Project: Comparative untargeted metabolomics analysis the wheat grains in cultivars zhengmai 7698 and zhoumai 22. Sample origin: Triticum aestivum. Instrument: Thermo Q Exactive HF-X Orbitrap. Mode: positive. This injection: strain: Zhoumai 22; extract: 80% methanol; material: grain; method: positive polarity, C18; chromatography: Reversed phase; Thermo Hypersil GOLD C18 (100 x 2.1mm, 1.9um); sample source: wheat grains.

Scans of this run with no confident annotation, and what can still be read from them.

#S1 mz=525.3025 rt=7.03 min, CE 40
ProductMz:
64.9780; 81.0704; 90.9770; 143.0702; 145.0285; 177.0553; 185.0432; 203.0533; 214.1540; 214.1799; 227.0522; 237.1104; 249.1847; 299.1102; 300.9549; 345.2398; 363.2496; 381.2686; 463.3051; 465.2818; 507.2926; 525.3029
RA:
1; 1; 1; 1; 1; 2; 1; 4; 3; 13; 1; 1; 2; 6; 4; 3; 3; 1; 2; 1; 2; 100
Neutral losses: H2O to 507.2926, C6H10O5 to 363.2496, C6H12O6 to 345.2398. The ion is C26H46NaO9+. A better scan would help confirm this.

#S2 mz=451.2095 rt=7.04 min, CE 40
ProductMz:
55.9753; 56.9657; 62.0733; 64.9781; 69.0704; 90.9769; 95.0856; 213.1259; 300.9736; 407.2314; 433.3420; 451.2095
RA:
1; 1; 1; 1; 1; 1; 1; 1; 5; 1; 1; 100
Fragments with one fitting formula: 95.0856 C7H11+, 69.0704 C5H9+.

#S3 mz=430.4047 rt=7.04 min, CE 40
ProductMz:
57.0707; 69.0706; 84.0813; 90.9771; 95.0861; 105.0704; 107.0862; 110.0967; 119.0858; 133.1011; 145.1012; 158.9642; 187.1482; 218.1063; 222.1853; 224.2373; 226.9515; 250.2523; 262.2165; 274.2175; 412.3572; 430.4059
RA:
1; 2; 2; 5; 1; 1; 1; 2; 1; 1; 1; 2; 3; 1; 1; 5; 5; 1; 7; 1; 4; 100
Fragments with one fitting formula: 145.1012 C11H13+, 133.1011 C10H13+, 119.0858 C9H11+, 110.0967 C7H12N+, 107.0862 C8H11+, 84.0813 C5H10N+, 69.0706 C5H9+, 57.0707 C4H9+. Commonly read as 84.0813 (lysine or pipecolate immonium), though other structures fit.

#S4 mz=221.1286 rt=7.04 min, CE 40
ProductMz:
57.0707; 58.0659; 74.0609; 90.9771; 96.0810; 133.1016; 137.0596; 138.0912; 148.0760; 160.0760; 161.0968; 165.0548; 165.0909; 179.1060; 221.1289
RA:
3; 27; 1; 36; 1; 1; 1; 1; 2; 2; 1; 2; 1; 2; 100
Likely formula C12H16N2O2 ([M+H]+, ion C12H17N2O2+). The spectrum may be mixed.

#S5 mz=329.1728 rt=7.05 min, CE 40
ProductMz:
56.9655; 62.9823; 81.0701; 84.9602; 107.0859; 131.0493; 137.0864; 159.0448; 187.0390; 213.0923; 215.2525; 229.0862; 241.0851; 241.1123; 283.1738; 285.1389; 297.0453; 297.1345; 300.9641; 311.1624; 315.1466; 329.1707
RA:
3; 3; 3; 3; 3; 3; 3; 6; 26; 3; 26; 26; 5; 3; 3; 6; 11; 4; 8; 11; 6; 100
Neutral losses: H2O to 311.1624. Fragments with one fitting formula: 107.0859 C8H11+, 81.0701 C6H9+. The spectrum may be mixed.

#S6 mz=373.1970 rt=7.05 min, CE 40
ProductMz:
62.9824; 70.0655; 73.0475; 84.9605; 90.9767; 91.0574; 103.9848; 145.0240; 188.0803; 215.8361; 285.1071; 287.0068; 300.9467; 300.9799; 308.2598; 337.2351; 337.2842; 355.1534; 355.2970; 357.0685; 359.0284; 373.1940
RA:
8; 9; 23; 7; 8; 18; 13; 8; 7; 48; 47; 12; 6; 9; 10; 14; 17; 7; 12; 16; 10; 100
Fragments with one fitting formula: 70.0655 C4H8N+. Commonly read as 70.0655 (proline immonium), though other structures fit.

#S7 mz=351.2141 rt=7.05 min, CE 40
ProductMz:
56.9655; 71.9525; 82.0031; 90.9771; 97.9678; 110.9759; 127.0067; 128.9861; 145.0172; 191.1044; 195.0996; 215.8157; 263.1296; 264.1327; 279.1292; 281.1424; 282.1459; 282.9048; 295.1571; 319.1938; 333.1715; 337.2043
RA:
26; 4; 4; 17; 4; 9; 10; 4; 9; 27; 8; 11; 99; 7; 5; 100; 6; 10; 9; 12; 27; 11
Ion formula probably C18H32NaO5+. Another ion of the same compound would help confirm this. The spectrum may be mixed.

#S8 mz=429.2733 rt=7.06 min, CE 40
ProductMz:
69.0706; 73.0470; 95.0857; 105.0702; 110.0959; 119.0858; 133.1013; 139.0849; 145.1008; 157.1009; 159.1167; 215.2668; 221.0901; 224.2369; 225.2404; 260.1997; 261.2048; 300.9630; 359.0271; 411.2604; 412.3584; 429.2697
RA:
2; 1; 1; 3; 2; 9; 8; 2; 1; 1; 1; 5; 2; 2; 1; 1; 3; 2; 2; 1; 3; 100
Fragments with one fitting formula: 159.1167 C12H15+, 133.1013 C10H13+, 119.0858 C9H11+, 105.0702 C8H9+, 95.0857 C7H11+, 69.0706 C5H9+. The spectrum may be mixed.

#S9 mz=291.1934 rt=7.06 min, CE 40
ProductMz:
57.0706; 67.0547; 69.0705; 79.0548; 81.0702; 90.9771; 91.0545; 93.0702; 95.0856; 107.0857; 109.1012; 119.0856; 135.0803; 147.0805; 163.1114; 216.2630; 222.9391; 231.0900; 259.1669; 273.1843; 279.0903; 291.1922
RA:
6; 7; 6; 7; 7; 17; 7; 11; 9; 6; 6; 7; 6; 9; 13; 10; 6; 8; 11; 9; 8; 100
Neutral losses: H2O to 273.1843, CH4O to 259.1669. Fragments with one fitting formula: 109.1012 C8H13+, 95.0856 C7H11+, 93.0702 C7H9+, 91.0545 C7H7+, 81.0702 C6H9+, 79.0548 C6H7+, 67.0547 C5H7+, 57.0706 C4H9+. Commonly read as 91.0545 (benzyl or tropylium), though other structures fit. The spectrum may be mixed.

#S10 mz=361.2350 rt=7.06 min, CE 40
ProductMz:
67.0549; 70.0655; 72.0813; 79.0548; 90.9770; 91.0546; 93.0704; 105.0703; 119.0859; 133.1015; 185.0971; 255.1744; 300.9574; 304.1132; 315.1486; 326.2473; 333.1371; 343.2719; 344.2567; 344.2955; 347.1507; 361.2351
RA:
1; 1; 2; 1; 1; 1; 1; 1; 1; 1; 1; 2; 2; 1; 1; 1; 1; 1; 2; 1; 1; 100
Fragments with one fitting formula: 119.0859 C9H11+, 105.0703 C8H9+, 93.0704 C7H9+, 91.0546 C7H7+, 79.0548 C6H7+, 72.0813 C4H10N+, 70.0655 C4H8N+, 67.0549 C5H7+. Commonly read as 91.0546 (benzyl or tropylium), 70.0655 (proline immonium), though other structures fit.

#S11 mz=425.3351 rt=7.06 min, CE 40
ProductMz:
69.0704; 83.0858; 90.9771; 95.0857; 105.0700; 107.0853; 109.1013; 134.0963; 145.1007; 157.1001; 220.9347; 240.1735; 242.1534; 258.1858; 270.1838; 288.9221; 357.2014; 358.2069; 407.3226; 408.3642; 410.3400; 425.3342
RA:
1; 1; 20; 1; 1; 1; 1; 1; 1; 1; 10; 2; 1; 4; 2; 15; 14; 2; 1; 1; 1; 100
Fragments with one fitting formula: 95.0857 C7H11+, 83.0858 C6H11+, 69.0704 C5H9+. The spectrum may be mixed.

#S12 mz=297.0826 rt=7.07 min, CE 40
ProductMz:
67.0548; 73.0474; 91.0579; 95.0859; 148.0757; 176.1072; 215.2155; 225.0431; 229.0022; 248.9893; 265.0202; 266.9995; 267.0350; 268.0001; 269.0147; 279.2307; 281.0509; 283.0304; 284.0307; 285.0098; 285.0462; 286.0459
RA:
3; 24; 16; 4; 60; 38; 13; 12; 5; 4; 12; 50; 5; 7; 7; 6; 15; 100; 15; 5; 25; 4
Likely metal adduct ion. A better scan would help confirm this. (p = 0.78) The spectrum may be mixed.

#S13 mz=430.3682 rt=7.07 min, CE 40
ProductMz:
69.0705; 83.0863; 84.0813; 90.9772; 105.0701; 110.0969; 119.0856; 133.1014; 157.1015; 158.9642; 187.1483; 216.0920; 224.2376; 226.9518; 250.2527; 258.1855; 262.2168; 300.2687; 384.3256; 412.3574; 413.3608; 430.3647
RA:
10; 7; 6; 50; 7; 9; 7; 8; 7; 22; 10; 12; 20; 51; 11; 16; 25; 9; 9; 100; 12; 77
Likely formula C28H47NO2 ([M+H]+, ion C28H48NO2+). (p = 0.75) The spectrum may be mixed.

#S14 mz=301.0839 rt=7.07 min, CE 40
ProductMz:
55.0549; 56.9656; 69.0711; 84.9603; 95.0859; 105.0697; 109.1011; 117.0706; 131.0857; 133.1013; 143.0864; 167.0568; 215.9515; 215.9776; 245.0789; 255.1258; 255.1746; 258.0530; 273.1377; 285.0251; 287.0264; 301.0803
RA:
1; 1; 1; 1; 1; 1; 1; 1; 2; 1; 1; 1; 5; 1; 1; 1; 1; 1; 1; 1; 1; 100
Fragments with one fitting formula: 143.0864 C11H11+, 133.1013 C10H13+, 131.0857 C10H11+, 117.0706 C9H9+, 109.1011 C8H13+, 105.0697 C8H9+, 95.0859 C7H11+, 55.0549 C4H7+. The spectrum may be mixed.

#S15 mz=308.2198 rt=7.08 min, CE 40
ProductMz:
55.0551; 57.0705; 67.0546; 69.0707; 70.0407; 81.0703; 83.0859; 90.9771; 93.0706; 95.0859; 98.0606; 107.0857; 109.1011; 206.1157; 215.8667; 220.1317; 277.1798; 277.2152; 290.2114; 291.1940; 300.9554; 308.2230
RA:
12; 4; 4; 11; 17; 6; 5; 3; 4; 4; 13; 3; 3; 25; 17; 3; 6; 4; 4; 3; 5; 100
Neutral losses: NH3 to 291.1940. Ion formula probably C18H30NO3+. (p = 0.78)

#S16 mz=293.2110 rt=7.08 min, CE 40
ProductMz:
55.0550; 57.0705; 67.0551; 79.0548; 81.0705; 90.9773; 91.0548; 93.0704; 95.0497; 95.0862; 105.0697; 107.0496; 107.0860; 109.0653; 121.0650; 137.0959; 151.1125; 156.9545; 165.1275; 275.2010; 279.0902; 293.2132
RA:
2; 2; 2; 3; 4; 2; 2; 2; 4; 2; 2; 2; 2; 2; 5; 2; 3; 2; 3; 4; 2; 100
Neutral losses: H2O to 275.2010. The ion is C18H29O3+. A better scan would help confirm this. (p = 0.96) The spectrum may be mixed.

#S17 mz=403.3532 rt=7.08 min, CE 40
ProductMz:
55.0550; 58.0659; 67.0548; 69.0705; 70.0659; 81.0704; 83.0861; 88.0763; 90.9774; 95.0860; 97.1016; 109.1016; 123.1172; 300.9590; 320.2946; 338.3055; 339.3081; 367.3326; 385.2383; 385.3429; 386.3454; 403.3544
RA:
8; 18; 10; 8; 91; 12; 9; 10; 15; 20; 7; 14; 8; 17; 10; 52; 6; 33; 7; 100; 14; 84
Neutral losses: H2O to 385.3429, 2 H2O to 367.3326. Fragments with one fitting formula: 109.1016 C8H13+, 95.0860 C7H11+, 88.0763 C4H10NO+, 83.0861 C6H11+, 81.0704 C6H9+, 70.0659 C4H8N+, 67.0548 C5H7+, 58.0659 C3H8N+. Commonly read as 70.0659 (proline immonium), though other structures fit. Candidate ion formulas, none certain: C22H47N2O4+ 0.97. The first would be C22H46N2O4 as [M+H]+. The spectrum may be mixed.

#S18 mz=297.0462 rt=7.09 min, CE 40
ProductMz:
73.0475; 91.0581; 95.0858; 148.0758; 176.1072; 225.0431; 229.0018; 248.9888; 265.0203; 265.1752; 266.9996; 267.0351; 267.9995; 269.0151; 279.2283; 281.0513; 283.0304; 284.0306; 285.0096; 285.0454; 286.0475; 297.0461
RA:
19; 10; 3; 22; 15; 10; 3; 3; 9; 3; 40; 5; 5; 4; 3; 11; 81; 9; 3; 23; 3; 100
Candidate ion formulas, none certain: C13H14ClN2O2S+ 0.66. The first would be C13H13ClN2O2S as [M+H]+. The spectrum may be mixed.

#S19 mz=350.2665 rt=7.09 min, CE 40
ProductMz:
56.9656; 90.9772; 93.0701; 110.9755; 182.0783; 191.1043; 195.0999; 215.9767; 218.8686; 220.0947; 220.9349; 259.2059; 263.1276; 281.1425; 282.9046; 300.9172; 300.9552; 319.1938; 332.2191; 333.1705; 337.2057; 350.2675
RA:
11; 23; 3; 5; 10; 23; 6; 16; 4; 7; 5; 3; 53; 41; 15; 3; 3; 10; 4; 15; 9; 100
Ion formula probably C19H37NNaO3+. Another ion of the same compound would help confirm this. The spectrum may be mixed.

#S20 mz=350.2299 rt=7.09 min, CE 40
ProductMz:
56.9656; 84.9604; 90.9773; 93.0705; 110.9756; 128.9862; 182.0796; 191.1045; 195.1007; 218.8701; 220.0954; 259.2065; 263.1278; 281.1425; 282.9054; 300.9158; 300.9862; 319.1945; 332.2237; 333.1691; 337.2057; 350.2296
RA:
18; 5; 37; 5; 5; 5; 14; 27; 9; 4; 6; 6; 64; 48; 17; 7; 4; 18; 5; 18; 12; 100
Ion formula probably C18H33NNaO4+. Another ion of the same compound would help confirm this. The spectrum may be mixed.

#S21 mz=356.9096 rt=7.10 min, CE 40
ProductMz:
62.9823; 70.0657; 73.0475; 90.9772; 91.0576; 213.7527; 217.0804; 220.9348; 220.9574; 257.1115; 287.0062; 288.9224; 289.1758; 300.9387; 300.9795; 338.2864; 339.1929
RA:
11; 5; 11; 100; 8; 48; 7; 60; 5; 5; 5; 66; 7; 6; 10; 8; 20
Likely inorganic or metal-containing ion. (p = 0.80) The spectrum may be mixed.

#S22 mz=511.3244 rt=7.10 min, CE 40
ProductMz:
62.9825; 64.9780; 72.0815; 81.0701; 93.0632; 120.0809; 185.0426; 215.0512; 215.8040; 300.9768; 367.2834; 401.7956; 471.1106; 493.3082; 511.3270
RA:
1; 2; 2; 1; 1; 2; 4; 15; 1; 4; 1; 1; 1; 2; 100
Fragments with one fitting formula: 120.0809 C8H10N+, 81.0701 C6H9+, 72.0815 C4H10N+.
